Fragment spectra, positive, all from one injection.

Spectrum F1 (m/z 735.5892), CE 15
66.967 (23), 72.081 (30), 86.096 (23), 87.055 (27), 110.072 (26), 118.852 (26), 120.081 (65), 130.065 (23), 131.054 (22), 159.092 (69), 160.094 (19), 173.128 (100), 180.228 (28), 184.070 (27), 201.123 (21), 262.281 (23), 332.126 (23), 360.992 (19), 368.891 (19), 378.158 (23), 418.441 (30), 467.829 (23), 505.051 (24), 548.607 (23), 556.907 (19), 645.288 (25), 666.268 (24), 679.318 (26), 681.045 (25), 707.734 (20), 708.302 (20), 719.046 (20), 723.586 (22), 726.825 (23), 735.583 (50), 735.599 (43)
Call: Unknown. The spectrum may be mixed. Eluted at 341 s.

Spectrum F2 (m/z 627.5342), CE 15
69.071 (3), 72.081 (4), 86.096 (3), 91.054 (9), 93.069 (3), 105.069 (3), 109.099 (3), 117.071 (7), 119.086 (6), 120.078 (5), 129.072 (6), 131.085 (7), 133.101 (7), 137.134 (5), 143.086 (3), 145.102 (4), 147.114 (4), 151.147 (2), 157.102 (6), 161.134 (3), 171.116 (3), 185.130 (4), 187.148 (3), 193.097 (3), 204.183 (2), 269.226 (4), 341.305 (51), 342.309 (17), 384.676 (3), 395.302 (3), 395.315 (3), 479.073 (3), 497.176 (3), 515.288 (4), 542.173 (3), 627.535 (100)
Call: Unassigned. Eluted at 389 s.

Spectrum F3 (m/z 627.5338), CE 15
51.956 (6), 52.893 (4), 54.929 (5), 56.905 (4), 70.097 (8), 74.038 (4), 86.099 (8), 91.054 (22, C7H7+), 95.085 (9, C7H11+), 103.055 (3), 105.070 (15, C8H9+), 119.085 (11, C9H11+), 120.082 (5), 121.102 (4), 123.115 (4), 127.935 (3), 132.091 (5), 133.100 (9, C10H13+), 145.100 (6, C11H13+), 145.996 (5), 147.117 (4), 203.180 (7, C15H23+), 211.222 (4), 254.068 (5), 266.270 (6), 269.228 (7, C20H29+), 277.096 (5), 341.306 (99, C21H41O3+), 342.307 (16), 352.096 (5), 362.392 (5), 373.006 (6), 378.800 (4), 395.313 (5, C24H43O4+), 520.766 (5), 627.533 (100, C41H71O4+ precursor)
Call: Ion formula probably C41H71O4+. Eluted at 392 s.

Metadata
Instrument: Waters SYNAPT G2-S
